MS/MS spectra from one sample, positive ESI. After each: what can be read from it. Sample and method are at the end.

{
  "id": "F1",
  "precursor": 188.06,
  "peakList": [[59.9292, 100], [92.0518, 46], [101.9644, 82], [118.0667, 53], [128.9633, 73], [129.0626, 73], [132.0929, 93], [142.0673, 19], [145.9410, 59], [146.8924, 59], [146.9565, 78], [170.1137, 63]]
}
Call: Reads as inorganic or metal-containing ion. A better scan would help confirm this. Retention 1036 s.

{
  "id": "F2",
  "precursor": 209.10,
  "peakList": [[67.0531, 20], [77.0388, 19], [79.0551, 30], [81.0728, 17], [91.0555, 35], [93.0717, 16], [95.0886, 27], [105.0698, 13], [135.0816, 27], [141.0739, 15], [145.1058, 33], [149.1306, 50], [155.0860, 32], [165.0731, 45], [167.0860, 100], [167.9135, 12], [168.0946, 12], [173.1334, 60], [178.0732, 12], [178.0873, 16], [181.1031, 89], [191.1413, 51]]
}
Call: Reads as inorganic or metal-containing ion. A better scan would help confirm this. Retention 1038 s.

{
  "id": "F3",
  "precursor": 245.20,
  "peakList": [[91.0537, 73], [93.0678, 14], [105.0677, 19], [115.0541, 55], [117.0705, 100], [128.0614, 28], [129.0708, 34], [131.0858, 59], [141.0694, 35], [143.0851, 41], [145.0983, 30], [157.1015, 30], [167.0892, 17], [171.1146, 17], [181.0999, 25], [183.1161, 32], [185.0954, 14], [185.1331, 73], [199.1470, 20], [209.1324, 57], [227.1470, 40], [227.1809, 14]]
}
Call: Reads as inorganic or metal-containing ion. A better scan would help confirm this. Retention 1038 s.

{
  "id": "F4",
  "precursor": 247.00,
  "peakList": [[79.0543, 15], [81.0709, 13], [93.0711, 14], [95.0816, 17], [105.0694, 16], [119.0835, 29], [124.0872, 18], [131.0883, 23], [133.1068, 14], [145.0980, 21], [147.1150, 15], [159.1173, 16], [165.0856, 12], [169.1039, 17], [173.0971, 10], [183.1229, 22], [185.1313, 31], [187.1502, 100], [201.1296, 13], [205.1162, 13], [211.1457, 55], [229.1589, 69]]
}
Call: Reads as inorganic or metal-containing ion. A better scan would help confirm this. Retention 1038 s.

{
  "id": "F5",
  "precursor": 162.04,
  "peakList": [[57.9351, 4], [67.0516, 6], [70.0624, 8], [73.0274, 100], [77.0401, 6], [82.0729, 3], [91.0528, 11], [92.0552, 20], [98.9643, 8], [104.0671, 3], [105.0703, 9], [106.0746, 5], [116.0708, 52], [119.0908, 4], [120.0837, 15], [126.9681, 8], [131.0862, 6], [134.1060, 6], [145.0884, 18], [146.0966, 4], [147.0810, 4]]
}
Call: No annotation. Retention 1038 s.

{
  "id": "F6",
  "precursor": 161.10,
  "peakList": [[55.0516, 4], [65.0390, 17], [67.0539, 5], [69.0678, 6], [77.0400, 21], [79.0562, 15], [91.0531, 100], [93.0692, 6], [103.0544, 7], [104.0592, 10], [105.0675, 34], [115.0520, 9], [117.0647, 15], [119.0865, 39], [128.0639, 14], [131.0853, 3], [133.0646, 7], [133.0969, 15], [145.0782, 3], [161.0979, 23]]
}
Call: No confident match or formula. Retention 1040 s.

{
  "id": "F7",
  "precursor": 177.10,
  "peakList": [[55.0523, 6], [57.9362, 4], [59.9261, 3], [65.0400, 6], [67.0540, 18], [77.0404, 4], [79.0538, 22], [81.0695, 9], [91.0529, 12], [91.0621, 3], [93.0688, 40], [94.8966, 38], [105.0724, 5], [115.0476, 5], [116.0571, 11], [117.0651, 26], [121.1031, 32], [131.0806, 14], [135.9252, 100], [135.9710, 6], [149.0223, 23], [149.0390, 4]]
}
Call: Not annotated. Retention 1040 s.

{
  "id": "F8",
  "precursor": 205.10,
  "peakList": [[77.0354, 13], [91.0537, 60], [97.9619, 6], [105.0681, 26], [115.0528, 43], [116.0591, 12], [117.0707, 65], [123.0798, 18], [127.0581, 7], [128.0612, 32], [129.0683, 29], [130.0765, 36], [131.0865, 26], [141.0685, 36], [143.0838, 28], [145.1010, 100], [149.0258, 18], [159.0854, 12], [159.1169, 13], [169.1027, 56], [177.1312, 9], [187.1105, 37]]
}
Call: No annotation. Retention 1040 s.

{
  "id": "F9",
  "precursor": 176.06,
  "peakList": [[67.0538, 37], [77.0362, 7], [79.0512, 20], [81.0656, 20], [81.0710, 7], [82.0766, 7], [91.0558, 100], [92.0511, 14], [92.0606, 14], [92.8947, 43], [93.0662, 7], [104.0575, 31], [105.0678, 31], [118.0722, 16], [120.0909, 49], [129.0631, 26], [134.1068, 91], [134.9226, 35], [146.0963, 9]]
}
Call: Reads as inorganic or metal-containing ion. A better scan would help confirm this. Retention 1041 s.

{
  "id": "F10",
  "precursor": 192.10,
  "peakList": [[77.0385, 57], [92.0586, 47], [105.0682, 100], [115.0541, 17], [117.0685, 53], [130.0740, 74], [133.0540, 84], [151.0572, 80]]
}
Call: No confident match or formula. Retention 1042 s.

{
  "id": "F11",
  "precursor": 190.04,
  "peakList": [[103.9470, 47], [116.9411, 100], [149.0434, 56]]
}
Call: Reads as inorganic or metal-containing ion. A better scan would help confirm this. Retention 1046 s.

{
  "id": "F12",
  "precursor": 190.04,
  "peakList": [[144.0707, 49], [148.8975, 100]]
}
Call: Reads as inorganic or metal-containing ion. A better scan would help confirm this. Retention 1048 s.

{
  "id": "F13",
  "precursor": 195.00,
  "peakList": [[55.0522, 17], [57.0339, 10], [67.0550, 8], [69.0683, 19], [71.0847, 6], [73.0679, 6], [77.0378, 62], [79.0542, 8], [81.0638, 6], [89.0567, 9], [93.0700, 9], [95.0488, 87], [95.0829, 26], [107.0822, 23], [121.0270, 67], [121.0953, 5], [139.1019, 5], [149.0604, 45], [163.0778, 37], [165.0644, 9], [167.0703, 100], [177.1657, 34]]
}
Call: Unassigned. Retention 1050 s.

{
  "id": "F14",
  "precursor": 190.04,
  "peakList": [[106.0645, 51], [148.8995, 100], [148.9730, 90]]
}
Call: Reads as inorganic or metal-containing ion. A better scan would help confirm this. Retention 1051 s.

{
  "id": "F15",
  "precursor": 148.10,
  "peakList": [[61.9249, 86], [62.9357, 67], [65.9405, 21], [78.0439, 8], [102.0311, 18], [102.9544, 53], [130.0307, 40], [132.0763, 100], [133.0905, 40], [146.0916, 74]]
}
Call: Reads as inorganic or metal-containing ion. A better scan would help confirm this. Retention 1058 s.

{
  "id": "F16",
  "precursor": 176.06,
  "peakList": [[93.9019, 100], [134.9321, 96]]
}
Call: Reads as inorganic or metal-containing ion. A better scan would help confirm this. Retention 1062 s.

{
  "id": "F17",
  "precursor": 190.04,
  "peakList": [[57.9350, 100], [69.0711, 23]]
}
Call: Reads as inorganic or metal-containing ion. A better scan would help confirm this. Retention 1065 s.

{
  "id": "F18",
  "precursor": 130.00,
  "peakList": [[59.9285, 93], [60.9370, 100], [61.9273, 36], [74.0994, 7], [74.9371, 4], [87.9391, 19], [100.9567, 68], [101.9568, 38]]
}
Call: Reads as inorganic or metal-containing ion. Retention 1066 s.

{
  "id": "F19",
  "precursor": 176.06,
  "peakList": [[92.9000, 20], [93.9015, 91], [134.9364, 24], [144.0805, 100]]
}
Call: Reads as inorganic or metal-containing ion. A better scan would help confirm this. Retention 1067 s.

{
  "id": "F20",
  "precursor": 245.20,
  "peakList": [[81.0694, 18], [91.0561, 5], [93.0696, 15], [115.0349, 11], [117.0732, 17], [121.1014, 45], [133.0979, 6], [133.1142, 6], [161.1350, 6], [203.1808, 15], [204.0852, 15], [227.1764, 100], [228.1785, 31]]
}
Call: Reads as inorganic or metal-containing ion. A better scan would help confirm this. Retention 1071 s.

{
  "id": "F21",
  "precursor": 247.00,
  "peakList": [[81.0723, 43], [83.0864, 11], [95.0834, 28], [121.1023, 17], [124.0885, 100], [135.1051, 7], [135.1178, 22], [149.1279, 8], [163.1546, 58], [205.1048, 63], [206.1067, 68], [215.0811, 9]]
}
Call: Reads as inorganic or metal-containing ion. A better scan would help confirm this. Retention 1071 s.

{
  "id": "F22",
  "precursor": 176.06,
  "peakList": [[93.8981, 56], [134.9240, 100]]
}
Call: Reads as inorganic or metal-containing ion. Retention 1072 s.

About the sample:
Sample origin: Mus musculus
Acquired on: ABI Sciex 5600 TripleTOF
Treatment: untreated control
Material: serum
Genotype: wild type
This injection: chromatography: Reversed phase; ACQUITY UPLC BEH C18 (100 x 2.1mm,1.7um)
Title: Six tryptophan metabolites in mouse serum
